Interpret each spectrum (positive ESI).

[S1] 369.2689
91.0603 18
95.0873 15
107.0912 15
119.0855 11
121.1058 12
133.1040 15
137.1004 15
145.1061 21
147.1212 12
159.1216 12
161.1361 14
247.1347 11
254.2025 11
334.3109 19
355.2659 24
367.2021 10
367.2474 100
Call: Best ion formula, uncertain: C21H37O5+. A better scan would help confirm this. tR 336 s.

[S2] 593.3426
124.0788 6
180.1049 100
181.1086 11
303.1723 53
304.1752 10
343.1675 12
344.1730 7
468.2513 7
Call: Ion formula C33H45N4O6+; adduct and structure open. tR 336 s.

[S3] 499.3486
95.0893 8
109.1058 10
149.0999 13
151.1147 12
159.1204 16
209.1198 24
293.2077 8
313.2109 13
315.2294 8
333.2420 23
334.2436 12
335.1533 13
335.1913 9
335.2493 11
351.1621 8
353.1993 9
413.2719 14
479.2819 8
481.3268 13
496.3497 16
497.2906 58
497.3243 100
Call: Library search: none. No formula scored well. tR 340 s.

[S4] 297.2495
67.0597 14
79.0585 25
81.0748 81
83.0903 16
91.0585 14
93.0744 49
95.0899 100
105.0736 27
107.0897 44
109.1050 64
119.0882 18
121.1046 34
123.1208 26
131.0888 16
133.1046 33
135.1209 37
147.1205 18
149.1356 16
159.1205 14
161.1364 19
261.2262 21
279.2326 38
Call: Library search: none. No formula scored well. tR 349 s.

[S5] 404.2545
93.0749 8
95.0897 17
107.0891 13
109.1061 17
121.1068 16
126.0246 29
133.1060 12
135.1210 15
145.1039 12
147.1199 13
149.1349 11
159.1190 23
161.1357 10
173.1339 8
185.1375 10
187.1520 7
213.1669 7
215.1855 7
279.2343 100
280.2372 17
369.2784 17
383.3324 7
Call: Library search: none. No formula scored well. tR 363 s.

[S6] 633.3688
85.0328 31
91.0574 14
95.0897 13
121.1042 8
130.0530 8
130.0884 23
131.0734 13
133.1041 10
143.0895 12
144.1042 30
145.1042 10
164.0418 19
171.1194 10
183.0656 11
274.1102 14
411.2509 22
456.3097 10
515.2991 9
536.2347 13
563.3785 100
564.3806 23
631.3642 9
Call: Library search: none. No formula scored well. tR 366 s.

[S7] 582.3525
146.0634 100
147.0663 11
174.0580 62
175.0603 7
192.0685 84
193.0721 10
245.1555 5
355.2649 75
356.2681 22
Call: Best ion formula, uncertain: C30H50N3O6S+. What was isolated is the M+2 isotope of that ion. tR 380 s.

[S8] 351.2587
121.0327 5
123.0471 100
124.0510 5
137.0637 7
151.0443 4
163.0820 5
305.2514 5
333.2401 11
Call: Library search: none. Candidate ion formulas, none certain: C18H39O4S+ 0.31. tR 400 s.

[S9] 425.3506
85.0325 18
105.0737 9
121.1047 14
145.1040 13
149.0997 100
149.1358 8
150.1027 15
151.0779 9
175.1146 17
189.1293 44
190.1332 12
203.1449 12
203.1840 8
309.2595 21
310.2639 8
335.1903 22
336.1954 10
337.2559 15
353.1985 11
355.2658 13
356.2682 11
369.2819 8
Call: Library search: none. No formula scored well. tR 406 s.

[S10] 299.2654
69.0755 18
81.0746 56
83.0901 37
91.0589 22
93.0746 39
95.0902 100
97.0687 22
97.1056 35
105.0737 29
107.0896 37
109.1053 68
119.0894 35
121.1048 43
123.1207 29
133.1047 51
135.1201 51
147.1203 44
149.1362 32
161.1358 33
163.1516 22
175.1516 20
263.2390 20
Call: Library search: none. No formula scored well. tR 409 s.

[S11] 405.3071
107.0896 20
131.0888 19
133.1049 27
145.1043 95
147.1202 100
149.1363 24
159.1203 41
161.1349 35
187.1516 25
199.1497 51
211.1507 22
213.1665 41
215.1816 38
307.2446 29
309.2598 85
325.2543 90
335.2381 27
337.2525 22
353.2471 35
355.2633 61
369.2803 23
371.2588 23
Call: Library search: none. No formula scored well. tR 414 s.

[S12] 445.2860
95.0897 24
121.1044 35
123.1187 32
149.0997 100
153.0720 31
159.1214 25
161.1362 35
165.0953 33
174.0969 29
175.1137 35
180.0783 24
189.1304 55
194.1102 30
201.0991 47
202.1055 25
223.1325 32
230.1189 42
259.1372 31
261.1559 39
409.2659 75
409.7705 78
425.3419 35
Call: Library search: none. No formula scored well. Mass differences fit 2 H2O to 409.2659. tR 415 s.

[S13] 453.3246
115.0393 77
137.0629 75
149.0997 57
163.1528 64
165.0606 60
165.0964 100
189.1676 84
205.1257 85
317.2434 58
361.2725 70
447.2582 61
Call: Best ion formula, uncertain: C24H46NaO6+. A better scan would help confirm this. tR 420 s.

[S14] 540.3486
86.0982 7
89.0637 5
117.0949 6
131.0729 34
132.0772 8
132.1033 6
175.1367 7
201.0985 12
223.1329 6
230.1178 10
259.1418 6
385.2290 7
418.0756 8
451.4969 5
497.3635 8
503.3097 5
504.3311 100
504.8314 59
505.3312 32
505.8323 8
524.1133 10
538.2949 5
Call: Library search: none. No formula scored well. Mass differences fit 2 H2O to 504.3311. tR 425 s.

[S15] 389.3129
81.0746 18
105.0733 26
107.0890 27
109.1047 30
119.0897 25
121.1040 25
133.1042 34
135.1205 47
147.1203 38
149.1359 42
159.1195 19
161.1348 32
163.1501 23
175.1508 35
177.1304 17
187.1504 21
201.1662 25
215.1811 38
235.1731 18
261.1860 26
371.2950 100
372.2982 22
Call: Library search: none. No formula scored well. tR 426 s.

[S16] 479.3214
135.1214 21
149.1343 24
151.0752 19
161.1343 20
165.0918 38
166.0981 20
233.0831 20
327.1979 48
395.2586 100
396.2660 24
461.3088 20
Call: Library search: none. Candidate ion formulas, none certain: C31H43O4+ 0.52. If C31H43O4+: fragments: 461.3088 C31H41O3+, 395.2586 C26H35O3+, 327.1979 C21H27O3+, 233.0831 C13H13O4+, 165.0918 C10H13O2+, 161.1343 C12H17+, 151.0752 C9H11O2+, 149.1343 C11H17+. Mass differences fit H2O to 461.3088. tR 461 s.

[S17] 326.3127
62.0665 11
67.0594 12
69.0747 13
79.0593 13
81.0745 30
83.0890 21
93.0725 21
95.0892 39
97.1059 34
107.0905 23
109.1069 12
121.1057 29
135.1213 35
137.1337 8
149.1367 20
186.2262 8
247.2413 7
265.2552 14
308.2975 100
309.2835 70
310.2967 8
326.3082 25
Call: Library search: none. No formula scored well. tR 467 s.

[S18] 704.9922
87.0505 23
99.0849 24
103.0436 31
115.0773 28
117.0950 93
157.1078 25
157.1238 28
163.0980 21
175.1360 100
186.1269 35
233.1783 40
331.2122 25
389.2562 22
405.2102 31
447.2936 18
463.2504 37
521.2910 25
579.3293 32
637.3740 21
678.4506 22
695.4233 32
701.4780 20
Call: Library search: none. No formula scored well. tR 491 s.

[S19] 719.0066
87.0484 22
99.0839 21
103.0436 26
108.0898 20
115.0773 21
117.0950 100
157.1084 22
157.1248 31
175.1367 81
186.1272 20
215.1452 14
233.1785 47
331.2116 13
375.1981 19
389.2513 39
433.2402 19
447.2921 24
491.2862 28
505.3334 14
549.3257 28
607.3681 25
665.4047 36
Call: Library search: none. No formula scored well. tR 515 s.

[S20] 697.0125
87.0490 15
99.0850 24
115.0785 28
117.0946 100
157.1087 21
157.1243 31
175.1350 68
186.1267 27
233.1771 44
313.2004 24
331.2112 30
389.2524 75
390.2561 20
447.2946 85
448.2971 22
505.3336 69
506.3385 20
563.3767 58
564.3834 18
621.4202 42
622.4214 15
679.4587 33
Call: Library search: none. No formula scored well. tR 541 s.

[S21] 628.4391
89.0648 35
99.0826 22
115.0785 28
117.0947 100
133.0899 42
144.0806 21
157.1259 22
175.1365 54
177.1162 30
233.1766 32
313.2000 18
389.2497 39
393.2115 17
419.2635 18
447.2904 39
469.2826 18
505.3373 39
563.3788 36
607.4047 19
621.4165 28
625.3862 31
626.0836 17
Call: Reads as siloxane background ion. A better scan would help confirm this. tR 541 s.

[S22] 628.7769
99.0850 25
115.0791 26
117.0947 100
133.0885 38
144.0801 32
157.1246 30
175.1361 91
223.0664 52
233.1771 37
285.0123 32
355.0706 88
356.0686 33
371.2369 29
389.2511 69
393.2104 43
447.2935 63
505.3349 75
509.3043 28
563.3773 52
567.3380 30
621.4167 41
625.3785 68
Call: Reads as siloxane background ion. A better scan would help confirm this. tR 543 s.

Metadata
Sample origin: Mus musculus
Acquired on: impact
Latitude and longitude as deposited: 32.84 N, 117.26 W
Material: feces
Time: day 14 post-infection
Health: healthy
Infection phase: post
Extract: 50% methanol
Treatment: uninfected control
Method: LC-MS C18 positive ESI, maXis Impact
Tags: Chagas, fecal, Trypanosoma cruzi
